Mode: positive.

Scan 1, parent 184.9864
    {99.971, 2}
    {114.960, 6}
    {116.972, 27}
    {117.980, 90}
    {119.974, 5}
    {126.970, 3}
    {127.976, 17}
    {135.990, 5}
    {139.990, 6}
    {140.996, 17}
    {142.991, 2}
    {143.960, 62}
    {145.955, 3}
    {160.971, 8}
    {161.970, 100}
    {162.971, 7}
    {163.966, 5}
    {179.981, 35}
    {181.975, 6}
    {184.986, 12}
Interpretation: Reads as inorganic or metal-containing ion. Estimated probability 0.80. It comes off at 14.7 min.

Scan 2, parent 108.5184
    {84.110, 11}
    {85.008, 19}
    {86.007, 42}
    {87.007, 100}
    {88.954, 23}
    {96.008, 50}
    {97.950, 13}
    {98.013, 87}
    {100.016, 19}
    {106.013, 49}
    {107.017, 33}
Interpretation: No annotation. It comes off at 14.7 min.

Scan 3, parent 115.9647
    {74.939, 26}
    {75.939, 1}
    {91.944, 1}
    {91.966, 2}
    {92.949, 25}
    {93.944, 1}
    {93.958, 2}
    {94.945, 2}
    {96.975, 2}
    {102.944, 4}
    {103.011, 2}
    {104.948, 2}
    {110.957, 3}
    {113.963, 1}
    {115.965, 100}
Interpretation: Reads as inorganic or metal-containing ion. Estimated probability 0.80. It comes off at 14.7 min.

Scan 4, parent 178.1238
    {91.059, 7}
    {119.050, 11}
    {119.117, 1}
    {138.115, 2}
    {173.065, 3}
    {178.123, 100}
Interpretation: Best ion formula, uncertain: C11H16NO+. This scan alone may not settle the call. It comes off at 14.7 min.

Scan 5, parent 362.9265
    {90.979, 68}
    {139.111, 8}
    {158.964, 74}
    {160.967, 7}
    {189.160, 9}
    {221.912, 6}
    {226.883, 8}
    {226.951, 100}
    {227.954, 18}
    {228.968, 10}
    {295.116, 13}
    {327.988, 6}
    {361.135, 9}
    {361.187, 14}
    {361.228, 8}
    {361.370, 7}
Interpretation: Reads as inorganic or metal-containing ion. Estimated probability 0.80. It comes off at 14.6 min.

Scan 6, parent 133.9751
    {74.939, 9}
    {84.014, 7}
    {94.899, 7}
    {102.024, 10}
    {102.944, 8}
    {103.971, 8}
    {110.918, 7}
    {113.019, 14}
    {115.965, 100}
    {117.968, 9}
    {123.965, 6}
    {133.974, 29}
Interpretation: Reads as inorganic or metal-containing ion. Estimated probability 0.80. It comes off at 14.8 min.

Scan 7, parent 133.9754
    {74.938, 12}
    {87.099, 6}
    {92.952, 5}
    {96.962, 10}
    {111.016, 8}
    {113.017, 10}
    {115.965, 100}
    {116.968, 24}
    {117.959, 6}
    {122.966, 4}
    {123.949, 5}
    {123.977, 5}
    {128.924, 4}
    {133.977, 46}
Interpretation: Reads as inorganic or metal-containing ion. Estimated probability 0.80. It comes off at 14.7 min.

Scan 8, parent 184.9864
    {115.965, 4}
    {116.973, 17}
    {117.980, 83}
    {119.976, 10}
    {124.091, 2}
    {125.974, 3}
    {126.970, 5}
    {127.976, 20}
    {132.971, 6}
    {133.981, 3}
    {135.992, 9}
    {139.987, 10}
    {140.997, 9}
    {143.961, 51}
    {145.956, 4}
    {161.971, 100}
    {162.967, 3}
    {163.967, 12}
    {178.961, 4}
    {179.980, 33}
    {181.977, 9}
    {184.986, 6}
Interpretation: Reads as inorganic or metal-containing ion. Estimated probability 0.80. It comes off at 14.7 min.

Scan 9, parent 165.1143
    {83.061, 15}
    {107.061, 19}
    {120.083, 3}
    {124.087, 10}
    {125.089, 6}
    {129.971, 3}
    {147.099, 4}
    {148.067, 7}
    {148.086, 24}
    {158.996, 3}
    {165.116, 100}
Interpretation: Possibly a dimer of the ion at 83.061. Ranked ion formulas (unconfirmed): C8H13N4+ (score 0.90, explains 57%). Assuming C8H13N4+: fragments: 148.086 C8H10N3+, 124.087 C6H10N3+, 107.061 C6H7N2+, 83.061 C4H7N2+. It comes off at 14.7 min.

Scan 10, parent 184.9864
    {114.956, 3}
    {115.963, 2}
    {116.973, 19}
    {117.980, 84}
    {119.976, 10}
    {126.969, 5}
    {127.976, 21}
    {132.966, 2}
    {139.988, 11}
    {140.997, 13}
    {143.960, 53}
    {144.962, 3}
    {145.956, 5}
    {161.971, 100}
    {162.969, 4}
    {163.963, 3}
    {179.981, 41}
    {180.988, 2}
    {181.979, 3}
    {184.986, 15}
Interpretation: Reads as inorganic or metal-containing ion. Estimated probability 0.80. It comes off at 14.7 min.

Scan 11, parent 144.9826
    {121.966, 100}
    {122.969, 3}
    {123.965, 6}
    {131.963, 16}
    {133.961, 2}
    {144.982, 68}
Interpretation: Best ion formula, uncertain: C5H2N2NaS+. The call may need more than this one scan. Much of the strong signal is not assigned to this ion. It comes off at 14.7 min.

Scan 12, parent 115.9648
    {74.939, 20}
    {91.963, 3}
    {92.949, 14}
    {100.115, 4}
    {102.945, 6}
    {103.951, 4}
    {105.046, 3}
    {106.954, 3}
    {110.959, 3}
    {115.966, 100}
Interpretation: Reads as inorganic or metal-containing ion. Estimated probability 0.80. It comes off at 14.7 min.

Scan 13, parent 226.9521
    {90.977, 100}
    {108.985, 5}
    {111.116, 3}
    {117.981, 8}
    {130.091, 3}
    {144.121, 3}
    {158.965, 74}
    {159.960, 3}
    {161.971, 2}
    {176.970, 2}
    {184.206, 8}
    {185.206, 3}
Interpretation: Reads as salt cluster ion (C3HO4F3Na3+). Estimated probability 0.97. It comes off at 14.7 min.

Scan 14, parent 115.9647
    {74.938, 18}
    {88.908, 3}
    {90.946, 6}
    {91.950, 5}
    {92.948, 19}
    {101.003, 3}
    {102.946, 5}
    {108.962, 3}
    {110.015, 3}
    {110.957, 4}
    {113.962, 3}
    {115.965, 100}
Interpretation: Reads as inorganic or metal-containing ion. Estimated probability 0.80. It comes off at 14.8 min.

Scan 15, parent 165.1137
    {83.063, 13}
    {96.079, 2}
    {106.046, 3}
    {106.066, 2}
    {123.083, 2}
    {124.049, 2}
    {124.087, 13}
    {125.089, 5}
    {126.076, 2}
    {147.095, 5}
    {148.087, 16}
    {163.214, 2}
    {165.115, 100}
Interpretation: Best ion formula, uncertain: C8H13N4+. This scan alone may not settle the call. It comes off at 14.7 min.

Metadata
Mass spectrometer: maXis
Sample: run type: blank
Title: CalTech murine model autism study
Repository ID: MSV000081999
